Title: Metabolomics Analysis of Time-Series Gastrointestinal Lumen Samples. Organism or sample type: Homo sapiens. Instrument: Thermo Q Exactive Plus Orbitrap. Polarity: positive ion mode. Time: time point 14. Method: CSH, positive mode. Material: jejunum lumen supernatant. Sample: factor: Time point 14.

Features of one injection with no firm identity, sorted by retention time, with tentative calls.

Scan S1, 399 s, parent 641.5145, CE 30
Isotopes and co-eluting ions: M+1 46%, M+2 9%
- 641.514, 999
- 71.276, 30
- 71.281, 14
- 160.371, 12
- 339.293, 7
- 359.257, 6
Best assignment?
Ion formula C39H70NaO5+; adduct and structure open. This scan alone may not settle the call.

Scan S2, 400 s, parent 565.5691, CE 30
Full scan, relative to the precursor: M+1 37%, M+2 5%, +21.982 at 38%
- 282.280, 999 (C18H36NO+)
- 310.311, 926 (C20H40NO+)
- 281.296, 278 (C18H37N2+)
- 309.327, 270 (C20H41N2+)
- 299.307, 264 (C18H39N2O+)
- 565.568, 261 (C36H73N2O2+ (precursor))
- 327.338, 220 (C20H43N2O+)
- 434.775, 16
- 328.921, 16
- 199.122, 16
- 357.748, 14
- 104.004, 14
- 101.929, 13
What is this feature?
[M+H]+ of C36H72N2O2; probably N-[2-(hexadecanoylamino)ethyl]octadecanamide, CCCCCCCCCCCCCCCCCC(=O)NCCNC(=O)CCCCCCCCCCCCCCC or a near isomer. Class: Fatty Acyls.
Structure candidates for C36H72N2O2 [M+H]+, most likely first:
- N-[2-(hexadecanoylamino)ethyl]octadecanamide, CCCCCCCCCCCCCCCCCC(=O)NCCNC(=O)CCCCCCCCCCCCCCC 73%
- none of these 27%

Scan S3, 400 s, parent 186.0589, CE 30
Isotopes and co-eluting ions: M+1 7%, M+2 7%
- 186.059, 999 (C8H12NO2S+ (precursor))
- 106.066, 58 (C7H8N+ (CH4O2S lost))
- 168.048, 21 (C8H10NOS+ (H2O lost))
- 93.058, 11 (C6H7N+•)
- 84.960, 6
Which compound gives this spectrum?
Ion formula probably C8H12NO2S+. This spectrum alone may not be enough to confirm it.

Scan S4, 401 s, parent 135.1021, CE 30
- 73.065, 999 (C4H9O+ (C2H6O2 lost))
- 80.559, 457
- 70.567, 443
Which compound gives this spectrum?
Ion C6H15O3+, likely [M+H]+ of C6H14O3; structure open. This scan alone may not settle the call.
Structure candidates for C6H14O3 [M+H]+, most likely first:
- 2-(2-Ethoxyethoxy)ethanol, CCOCCOCCO 26%
- none of these 74%

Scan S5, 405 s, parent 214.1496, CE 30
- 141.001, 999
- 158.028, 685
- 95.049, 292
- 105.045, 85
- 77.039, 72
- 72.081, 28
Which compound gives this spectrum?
Formula: undetermined. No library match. The spectrum may be mixed.

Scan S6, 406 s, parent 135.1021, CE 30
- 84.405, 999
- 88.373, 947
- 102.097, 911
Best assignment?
Ion formula C6H15O3+; adduct and structure open. This scan alone may not settle the call. Some main peaks are unassigned, so the spectrum may be mixed.

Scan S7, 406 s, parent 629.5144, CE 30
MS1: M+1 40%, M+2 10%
- 629.514, 999 (C38H70NaO5+ (precursor))
- 325.274, 11 (C20H37O3+)
- 339.292, 7
Identity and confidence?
Ion formula probably C38H70NaO5+.

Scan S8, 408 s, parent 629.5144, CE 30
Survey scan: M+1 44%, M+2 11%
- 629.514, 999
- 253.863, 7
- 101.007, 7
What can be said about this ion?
Ion formula C38H70NaO5+; adduct and structure open. Another ion of the same compound would help confirm this.

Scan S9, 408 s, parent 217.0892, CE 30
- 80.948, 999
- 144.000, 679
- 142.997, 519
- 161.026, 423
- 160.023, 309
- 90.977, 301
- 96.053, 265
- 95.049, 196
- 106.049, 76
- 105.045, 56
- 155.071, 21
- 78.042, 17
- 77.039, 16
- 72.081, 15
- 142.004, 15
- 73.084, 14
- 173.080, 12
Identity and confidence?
Precursor loses C4H8 to 161.026. By mass alone: 95.049 C6H7O+. Formula: undetermined. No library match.

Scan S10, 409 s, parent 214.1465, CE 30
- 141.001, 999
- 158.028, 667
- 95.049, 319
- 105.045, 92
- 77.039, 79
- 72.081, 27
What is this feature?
Formula: undetermined. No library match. The spectrum may be mixed.

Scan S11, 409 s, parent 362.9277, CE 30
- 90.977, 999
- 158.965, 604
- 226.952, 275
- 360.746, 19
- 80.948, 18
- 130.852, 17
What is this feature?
Reads as inorganic or metal-containing ion.

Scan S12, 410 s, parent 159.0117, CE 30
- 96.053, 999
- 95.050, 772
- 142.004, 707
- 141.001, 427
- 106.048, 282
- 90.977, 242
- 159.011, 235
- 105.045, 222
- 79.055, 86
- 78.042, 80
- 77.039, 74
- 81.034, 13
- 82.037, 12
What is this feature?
Ion formula C6H7O3S+; adduct and structure open. Some main peaks are unassigned, so the spectrum may be mixed. The spectrum may be mixed.

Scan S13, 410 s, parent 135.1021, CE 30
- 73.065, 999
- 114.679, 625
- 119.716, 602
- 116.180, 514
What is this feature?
Ion formula C6H15O3+; adduct and structure open. This scan alone may not settle the call. Some main peaks are unassigned, so the spectrum may be mixed.

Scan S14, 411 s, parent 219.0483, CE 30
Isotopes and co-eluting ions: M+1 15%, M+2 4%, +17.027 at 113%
- 219.048, 999 (C12H11O2S+ (precursor))
- 141.001, 948 (C6H5O2S+ from *S(=O)(=O)c1ccccc1)
- 95.049, 669 (C6H7O+ (C6H4OS lost))
- 82.945, 487
- 105.045, 208
- 90.977, 140
- 77.039, 76 (C6H5+ phenyl)
- 89.060, 21
Best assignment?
[M+H]+ of C12H10O2S, probably Diphenylsulfone, O=S(=O)(c1ccccc1)c1ccccc1.
Structure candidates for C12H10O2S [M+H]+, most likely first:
- Diphenylsulfone, O=S(=O)(c1ccccc1)c1ccccc1 86%
- none of these 14%

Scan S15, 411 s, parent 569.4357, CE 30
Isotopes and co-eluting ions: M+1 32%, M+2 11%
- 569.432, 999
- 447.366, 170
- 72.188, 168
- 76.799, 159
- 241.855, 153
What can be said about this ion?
Ion formula C35H62KO3+; adduct and structure open. Another ion of the same compound would help confirm this.

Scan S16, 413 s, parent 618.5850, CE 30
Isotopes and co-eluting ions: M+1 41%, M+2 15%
- 88.112, 999 (C5H14N+)
- 71.086, 104 (C5H11+)
- 88.076, 12
Which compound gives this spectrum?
Ion formula probably C40H76NO3+. This scan alone may not settle the call.

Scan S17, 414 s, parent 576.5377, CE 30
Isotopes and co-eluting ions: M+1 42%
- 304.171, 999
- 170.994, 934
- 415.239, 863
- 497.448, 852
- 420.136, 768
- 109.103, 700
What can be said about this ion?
Reads as inorganic or metal-containing ion. This scan alone may not settle the call.

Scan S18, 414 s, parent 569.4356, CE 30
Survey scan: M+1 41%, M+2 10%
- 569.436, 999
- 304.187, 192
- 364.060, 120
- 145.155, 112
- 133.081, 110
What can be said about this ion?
Ion formula C35H62KO3+; adduct and structure open. Another ion of the same compound would help confirm this.

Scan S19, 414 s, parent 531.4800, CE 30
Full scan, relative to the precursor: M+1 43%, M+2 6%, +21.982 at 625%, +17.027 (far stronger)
- 107.050, 999 (C7H7O+)
- 149.060, 692 (C9H9O2+)
- 167.071, 176 (C9H11O3+)
- 163.112, 109 (C11H15O+)
- 71.086, 48 (C5H11+)
- 85.102, 32
- 121.066, 31
- 205.124, 29
- 419.354, 26
- 219.176, 24
Annotation?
[M+H]+ of C35H62O3; probably Irganox 1076, CCCCCCCCCCCCCCCCCCOC(=O)CCc1cc(C(C)(C)C)c(O)c(C(C)(C)C)c1 or a near isomer.
Structure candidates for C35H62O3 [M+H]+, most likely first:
- Irganox 1076, CCCCCCCCCCCCCCCCCCOC(=O)CCc1cc(C(C)(C)C)c(O)c(C(C)(C)C)c1 77%
- octadecyl 3-[3,5-di(butan-2-yl)-4-hydroxyphenyl]propanoate, CCCCCCCCCCCCCCCCCCOC(=O)CCc1cc(C(C)CC)c(O)c(C(C)CC)c1 4%
- none of these 19%
